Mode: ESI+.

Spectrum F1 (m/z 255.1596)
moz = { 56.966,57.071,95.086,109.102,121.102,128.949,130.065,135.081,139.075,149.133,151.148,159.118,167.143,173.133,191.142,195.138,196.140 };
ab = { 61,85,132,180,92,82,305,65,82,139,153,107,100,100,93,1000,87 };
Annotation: Ion C14H23O4+, likely [M+H]+ of C14H22O4; structure open. This scan alone may not settle the call. RT 4.8 min.
Fragment ions: 195.138 C12H19O2+ (loss of C2H4O2); 173.133 C13H17+ (loss of CH6O4); 167.143 C11H19O+ (loss of C3H4O3); 159.118 C12H15+ (loss of C2H8O4); 151.148 C11H19+; 149.133 C11H17+; 139.075 C8H11O2+; 135.081 C9H11O+; 121.102 C9H13+; 109.102 C8H13+; 95.086 C7H11+; 57.071 C4H9+

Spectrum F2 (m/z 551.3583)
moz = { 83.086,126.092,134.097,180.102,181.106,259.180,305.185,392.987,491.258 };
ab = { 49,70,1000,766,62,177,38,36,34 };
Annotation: Low-mass fragments fit 134.097 C9H12N+, 126.092 C7H12NO+. RT 4.8 min.

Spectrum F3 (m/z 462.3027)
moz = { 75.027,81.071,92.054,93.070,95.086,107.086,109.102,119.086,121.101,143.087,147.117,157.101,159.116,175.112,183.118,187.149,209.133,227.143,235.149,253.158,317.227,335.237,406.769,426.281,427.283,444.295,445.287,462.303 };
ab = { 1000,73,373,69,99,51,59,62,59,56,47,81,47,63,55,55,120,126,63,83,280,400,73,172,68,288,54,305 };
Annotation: Tentatively CSCCNC(=O)CCC(C)C1CCC2C3C(=O)CC4CC(O)CCC4(C)C3CC(O)C12C (C27H45NO4S, [M+H-H2O]+). RT 4.8 min.
Possible structures for C27H45NO4S [M+H-H2O]+ (probability): CSCCNC(=O)CCC(C)C1CCC2C3C(=O)CC4CC(O)CCC4(C)C3CC(O)C12C, p=0.55; not listed, p=0.45
Fragment ions: 462.303 C27H44NO3S+ (precursor); 444.295 C27H42NO2S+ (loss of H2O); 335.237 C24H31O+; 317.227 C24H29+; 235.149 C18H19+; 227.143 C16H19O+; 209.133 C16H17+; 187.149 C14H19+; 183.118 C14H15+; 175.112 C12H15O+; 159.116 C12H15+; 157.101 C12H13+; 147.117 C11H15+; 143.087 C11H11+; 121.101 C9H13+; 119.086 C9H11+; 109.102 C8H13+; 107.086 C8H11+; 95.086 C7H11+; 93.070 C7H9+; 92.054 C3H10NS+; 81.071 C6H9+; 75.027 C3H7S+

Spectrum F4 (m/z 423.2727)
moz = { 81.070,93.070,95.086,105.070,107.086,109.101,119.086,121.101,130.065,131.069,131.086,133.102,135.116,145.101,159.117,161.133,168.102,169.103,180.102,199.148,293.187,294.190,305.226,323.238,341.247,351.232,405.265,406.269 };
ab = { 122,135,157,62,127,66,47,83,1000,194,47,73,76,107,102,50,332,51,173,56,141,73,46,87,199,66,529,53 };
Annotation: Tentative composition C24H39O6+. This scan alone may not settle the call. Some main peaks are unassigned, so the spectrum may be mixed. RT 4.9 min.

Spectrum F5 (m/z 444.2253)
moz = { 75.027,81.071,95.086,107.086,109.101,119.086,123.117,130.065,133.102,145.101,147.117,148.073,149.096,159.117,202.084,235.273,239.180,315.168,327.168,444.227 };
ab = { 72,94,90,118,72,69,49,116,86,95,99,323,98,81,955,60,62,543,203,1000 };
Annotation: Tentative composition C25H31N3NaO3+. This scan alone may not settle the call. RT 4.9 min.
Fragment ions: 444.227 C25H31N3NaO3+ (precursor); 327.168 C17H24N2NaO3+; 315.168 C16H24N2NaO3+; 239.180 C18H23+; 202.084 C10H13NNaO2+; 159.117 C12H15+; 149.096 C10H13O+; 148.073 C7H11NNaO+; 147.117 C11H15+; 145.101 C11H13+; 133.102 C10H13+; 130.065 C9H8N+; 123.117 C9H15+; 119.086 C9H11+; 109.101 C8H13+; 107.086 C8H11+; 95.086 C7H11+; 81.071 C6H9+

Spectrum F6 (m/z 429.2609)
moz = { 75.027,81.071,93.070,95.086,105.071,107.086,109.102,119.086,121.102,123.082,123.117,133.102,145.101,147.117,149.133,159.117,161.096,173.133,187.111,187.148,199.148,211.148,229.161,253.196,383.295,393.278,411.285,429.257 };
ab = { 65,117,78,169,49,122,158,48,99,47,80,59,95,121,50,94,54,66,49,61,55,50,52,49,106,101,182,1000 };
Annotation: Low-mass fragments fit 173.133 C13H17+, 159.117 C12H15+, 149.133 C11H17+, 147.117 C11H15+, 145.101 C11H13+, 133.102 C10H13+, 123.117 C9H15+, 121.102 C9H13+, 119.086 C9H11+, 109.102 C8H13+, 107.086 C8H11+, 95.086 C7H11+, 93.070 C7H9+, 81.071 C6H9+. RT 4.9 min.

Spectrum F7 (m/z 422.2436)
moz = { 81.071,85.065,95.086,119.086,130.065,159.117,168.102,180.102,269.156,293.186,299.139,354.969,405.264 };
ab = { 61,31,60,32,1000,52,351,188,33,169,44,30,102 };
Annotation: Ion C25H32N3O3+, likely [M+H]+ of C25H31N3O3; structure open. RT 4.9 min.
Fragment ions: 299.139 C17H19N2O3+; 293.186 C16H25N2O3+; 180.102 C10H14NO2+; 168.102 C9H14NO2+; 159.117 C12H15+; 130.065 C9H8N+; 95.086 C7H11+; 81.071 C6H9+

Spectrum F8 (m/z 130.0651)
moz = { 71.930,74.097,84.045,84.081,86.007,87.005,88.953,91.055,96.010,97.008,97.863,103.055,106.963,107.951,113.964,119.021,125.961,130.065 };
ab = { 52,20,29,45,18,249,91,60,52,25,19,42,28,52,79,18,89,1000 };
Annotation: Tentative composition C9H8N+. Possibly formed in the source. RT 4.9 min.

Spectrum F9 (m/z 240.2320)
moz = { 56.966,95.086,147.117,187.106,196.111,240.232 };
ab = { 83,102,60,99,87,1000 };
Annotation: Tentative composition C15H30NO+. RT 4.9 min.

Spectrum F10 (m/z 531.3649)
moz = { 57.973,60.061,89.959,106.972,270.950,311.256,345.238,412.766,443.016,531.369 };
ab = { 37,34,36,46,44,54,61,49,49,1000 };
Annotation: Tentative composition C30H52NaO6+. This scan alone may not settle the call. RT 5.0 min.

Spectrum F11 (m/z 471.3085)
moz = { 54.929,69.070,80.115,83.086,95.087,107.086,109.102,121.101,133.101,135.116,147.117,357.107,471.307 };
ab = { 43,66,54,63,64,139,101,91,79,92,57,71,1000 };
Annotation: Ion C27H44NaO5+, likely [M+Na]+ of C27H44O5; structure open. This scan alone may not settle the call. RT 5.0 min.
Fragment ions: 471.307 C27H44NaO5+ (precursor); 147.117 C11H15+; 133.101 C10H13+; 121.101 C9H13+; 109.102 C8H13+; 107.086 C8H11+; 95.087 C7H11+; 83.086 C6H11+; 69.070 C5H9+

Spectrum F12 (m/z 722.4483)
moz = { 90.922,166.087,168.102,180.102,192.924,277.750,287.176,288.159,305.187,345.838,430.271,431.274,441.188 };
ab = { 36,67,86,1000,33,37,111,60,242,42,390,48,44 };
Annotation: Low-mass fragments fit 168.102 C9H14NO2+, 166.087 C9H12NO2+. RT 5.0 min.

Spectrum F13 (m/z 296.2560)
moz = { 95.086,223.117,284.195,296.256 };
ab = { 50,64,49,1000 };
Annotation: Composition C16H35NNaO2+; not identified further. Another ion of the same compound would help confirm this. RT 5.0 min.

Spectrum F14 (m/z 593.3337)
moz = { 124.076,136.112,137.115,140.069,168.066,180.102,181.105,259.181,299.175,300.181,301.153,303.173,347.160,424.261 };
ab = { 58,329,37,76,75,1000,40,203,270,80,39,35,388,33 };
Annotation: Tentatively Urobilinogen, CCC1=C(C)C(Cc2[nH]c(Cc3[nH]c(CC4NC(=O)C(C)=C4CC)c(C)c3CCC(=O)O)c(CCC(=O)O)c2C)NC1=O (C33H44N4O6, [M+H]+). Likely class: Tetrapyrroles and derivatives. RT 5.0 min.
Possible structures for C33H44N4O6 [M+H]+ (probability): Urobilinogen, CCC1=C(C)C(Cc2[nH]c(Cc3[nH]c(CC4NC(=O)C(C)=C4CC)c(C)c3CCC(=O)O)c(CCC(=O)O)c2C)NC1=O, p=0.61; CCC1=C(C)C(Cc2[nH]c(Cc3[nH]c(CC4NC(=O)C(CC)=C4C)c(C)c3CCC(=O)O)c(CCC(=O)O)c2C)NC1=O, p=0.08; not listed, p=0.31
Fragment ions: 347.160 C18H23N2O5+; 300.181 C15H26NO5+; 259.181 C16H23N2O+; 180.102 C10H14NO2+; 168.066 C8H10NO3+; 136.112 C9H14N+; 124.076 C7H10NO+

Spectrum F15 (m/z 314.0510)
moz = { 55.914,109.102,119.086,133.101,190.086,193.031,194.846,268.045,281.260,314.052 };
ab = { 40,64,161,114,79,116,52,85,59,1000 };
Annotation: Tentative composition C13H16NO4S2+. This scan alone may not settle the call. RT 5.0 min.
Possible structures for C13H15NO4S2 [M+H]+ (probability): Rentiapril, O=C(O)C1CSC(c2ccccc2O)N1C(=O)CCS, p=0.18; not listed, p=0.82
Fragment ions: 314.052 C13H16NO4S2+ (precursor); 193.031 C10H9O2S+; 190.086 C11H12NO2+; 133.101 C10H13+; 119.086 C9H11+; 109.102 C8H13+

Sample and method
Sample origin: Rattus norvegicus
MS platform: Q Exactive
Study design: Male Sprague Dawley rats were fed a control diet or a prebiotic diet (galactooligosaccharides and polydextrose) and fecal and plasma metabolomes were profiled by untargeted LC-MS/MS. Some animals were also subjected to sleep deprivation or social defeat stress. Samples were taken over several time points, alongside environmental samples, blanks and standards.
Sample: latitude and longitude as deposited: 42.06 N, 87.67 W; extract: methanol-water methanol-water (1:1); time: time point 4; treatment: prebiotic diet (GOS and polydextrose); strain: Sprague Dawley; method: C18 reverse phase, positive mode, Q Exactive; sleep: ad libitum; material: feces
Project: ONR Primary - Stool and Plasma
Accession: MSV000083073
